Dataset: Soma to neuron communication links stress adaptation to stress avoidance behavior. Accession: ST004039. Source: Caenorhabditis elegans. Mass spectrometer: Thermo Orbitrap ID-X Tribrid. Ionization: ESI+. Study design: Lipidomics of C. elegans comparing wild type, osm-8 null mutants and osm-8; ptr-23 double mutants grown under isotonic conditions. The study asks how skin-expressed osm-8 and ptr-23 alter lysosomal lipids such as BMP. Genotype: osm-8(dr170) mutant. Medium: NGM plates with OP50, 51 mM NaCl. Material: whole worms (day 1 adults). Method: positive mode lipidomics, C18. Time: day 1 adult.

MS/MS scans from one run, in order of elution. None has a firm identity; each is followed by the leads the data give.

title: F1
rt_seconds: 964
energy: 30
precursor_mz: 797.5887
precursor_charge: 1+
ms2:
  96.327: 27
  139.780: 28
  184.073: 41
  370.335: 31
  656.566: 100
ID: The ion is C45H83NO8P+. Likely class: Glycerophospholipids. What was isolated is the M+1 isotope of that ion.

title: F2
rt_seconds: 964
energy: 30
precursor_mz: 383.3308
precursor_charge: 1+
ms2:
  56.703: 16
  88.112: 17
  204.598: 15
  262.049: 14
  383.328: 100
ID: Tentative composition C27H43O+. A better scan would help confirm this. The spectrum may be mixed.

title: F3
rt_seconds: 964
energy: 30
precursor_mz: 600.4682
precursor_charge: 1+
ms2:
  88.112: 53
  89.060: 100  # C4H9O2+
  133.086: 95  # C6H13O3+
  177.113: 31
ID: Tentative composition C30H66NO10+. Likely class: Organooxygen compounds.

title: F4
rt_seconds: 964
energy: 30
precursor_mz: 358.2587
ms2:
  60.028: 44
  74.096: 38  # C4H12N+
  88.112: 100  # C5H14N+
  114.146: 42
  203.985: 41
ID: Tentative composition C19H36NO5+. A better scan would help confirm this. The spectrum may be mixed.

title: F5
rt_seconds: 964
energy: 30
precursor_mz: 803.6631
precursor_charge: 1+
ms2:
  184.073: 100  # C5H15NO4P+
ID: Tentative composition C45H92N2O7P+.

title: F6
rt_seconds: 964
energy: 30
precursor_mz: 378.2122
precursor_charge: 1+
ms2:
  74.097: 39
  95.086: 41  # C7H11+
  97.064: 44  # C6H9O+
  99.044: 100  # C5H7O2+
  101.912: 38
  234.064: 34
  257.044: 35
ID: The ion is C17H32NO8+. A better scan would help confirm this.

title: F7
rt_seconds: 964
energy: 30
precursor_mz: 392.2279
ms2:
  57.070: 9  # C4H9+
  71.086: 13  # C5H11+
  72.089: 4
  88.112: 9
  97.064: 5  # C6H9O+
  99.044: 4  # C5H7O2+
  101.059: 5  # C5H9O2+
  113.059: 4  # C6H9O2+
  115.075: 4
  149.023: 100  # C8H5O3+
  150.026: 42
  167.034: 13  # C8H7O4+
  168.037: 5
  224.211: 3
ID: Tentative composition C18H34NO8+. This spectrum alone may not be enough to confirm it. The spectrum may be mixed.

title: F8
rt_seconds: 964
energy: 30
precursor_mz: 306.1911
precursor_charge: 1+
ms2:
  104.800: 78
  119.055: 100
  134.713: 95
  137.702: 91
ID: Tentative composition C14H28NO6+. This ion alone may not settle the call. Some main peaks are unassigned, so the spectrum may be mixed.

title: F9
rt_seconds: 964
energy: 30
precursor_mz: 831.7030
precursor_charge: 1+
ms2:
  184.073: 23  # C9H12O4+•
  238.253: 17  # C16H32N+
  250.252: 100  # C17H32N+
  268.263: 10  # C17H34NO+
  321.804: 7
  343.941: 8
  356.356: 11
  528.912: 8
  576.571: 8  # C38H74NO2+
  588.571: 46
  590.590: 14
  606.581: 20  # C39H76NO3+
  768.639: 11
ID: Probably HexCer 41:1;O3, C47H91NO9, as [M+NH4]+.

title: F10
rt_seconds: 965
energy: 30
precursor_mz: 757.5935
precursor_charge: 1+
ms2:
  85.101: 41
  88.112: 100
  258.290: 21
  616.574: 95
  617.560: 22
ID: Lipid PE O-38:3 (C43H82NO7P, [M+H]+); chains and positions are not fixed. What was isolated is the M+1 isotope of that ion.

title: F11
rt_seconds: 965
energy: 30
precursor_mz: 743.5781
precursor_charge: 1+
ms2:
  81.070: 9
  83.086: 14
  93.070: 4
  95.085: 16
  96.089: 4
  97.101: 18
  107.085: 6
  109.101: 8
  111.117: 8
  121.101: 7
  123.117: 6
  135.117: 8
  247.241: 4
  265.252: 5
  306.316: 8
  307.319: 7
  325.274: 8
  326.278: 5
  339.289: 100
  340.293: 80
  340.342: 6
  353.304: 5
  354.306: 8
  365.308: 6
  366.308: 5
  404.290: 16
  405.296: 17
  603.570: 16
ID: Tentative composition C42H81NO7P+. What was isolated is the M+1 isotope of that ion.

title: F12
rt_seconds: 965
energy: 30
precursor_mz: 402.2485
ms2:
  59.060: 57
  88.112: 100  # C5H14N+
  102.128: 71  # C6H16N+
  107.024: 26
  111.045: 25  # C6H7O2+
  329.034: 32
  349.699: 36
ID: Tentative composition C20H36NO7+. This ion alone may not settle the call. The spectrum may be mixed.

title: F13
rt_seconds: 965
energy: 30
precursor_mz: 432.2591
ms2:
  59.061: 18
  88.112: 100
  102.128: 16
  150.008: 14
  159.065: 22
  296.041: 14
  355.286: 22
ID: By mass alone: 159.065 C7H11O4+, 102.128 C6H16N+, 88.112 C5H14N+, 59.061 C2H7N2+. The spectrum may be mixed.

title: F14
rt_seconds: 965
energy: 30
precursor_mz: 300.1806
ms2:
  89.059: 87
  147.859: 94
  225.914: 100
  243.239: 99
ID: The ion is C15H26NO5+. This ion alone may not settle the call. Some main peaks are unassigned, so the spectrum may be mixed.

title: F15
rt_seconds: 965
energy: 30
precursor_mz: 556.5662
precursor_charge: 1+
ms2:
  59.060: 36
  88.112: 53  # C5H14N+
  89.060: 100
  102.127: 32  # C6H16N+
  116.907: 25
  125.122: 26
  133.086: 92
  450.497: 27
  506.985: 27
ID: Tentative composition C35H74NO3+. A better scan would help confirm this. The spectrum may be mixed.
Ranked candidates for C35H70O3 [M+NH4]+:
  35-hydroxypentatriacontanoic acid, O=C(O)CCCCCCCCCCCCCCCCCCCCCCCCCCCCCCCCCCO, p=7%
  CCCCCCCCCCCCCCCCC(O)C(C)CC(C)CC(C)CC(C)CC(C)CC(C)C(=O)O (in silico), p=3%
  not listed, p=90%

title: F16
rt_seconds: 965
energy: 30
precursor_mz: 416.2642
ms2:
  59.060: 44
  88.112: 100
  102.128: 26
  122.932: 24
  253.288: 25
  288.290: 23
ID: By mass alone: 102.128 C6H16N+, 88.112 C5H14N+, 59.060 C2H7N2+. The spectrum may be mixed.

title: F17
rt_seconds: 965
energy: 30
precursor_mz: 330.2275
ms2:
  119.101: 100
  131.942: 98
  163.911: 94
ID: Tentative composition C17H32NO5+. A better scan would help confirm this. Some main peaks are unassigned, so the spectrum may be mixed. The spectrum may be mixed.

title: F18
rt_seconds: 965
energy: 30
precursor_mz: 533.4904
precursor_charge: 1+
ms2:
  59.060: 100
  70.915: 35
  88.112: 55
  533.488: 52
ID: Tentative composition C33H66NaO3+. This ion alone may not settle the call. Some main peaks are unassigned, so the spectrum may be mixed. The spectrum may be mixed.

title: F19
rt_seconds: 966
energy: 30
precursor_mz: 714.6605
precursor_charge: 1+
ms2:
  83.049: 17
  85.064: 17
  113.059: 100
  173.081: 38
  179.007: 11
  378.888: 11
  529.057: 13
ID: By mass alone: 173.081 C9H9N4+, 113.059 C6H9O2+, 85.064 C5H9O+, 83.049 C5H7O+.
